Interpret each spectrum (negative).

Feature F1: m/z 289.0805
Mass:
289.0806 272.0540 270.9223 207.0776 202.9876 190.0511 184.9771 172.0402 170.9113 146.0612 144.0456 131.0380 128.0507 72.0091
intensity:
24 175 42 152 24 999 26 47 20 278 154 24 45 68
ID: Candidate ion formulas, none certain: C12H12F3N2O3- 0.24. Precursor loses NH3 to 272.0540.

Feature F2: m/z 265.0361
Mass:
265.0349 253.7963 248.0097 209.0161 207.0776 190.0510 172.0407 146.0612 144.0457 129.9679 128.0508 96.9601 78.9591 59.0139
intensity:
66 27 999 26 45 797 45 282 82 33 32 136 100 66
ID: Precursor loses NH3 to 248.0097.

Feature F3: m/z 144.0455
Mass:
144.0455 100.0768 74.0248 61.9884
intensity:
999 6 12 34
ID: The ion is C9H6NO-.
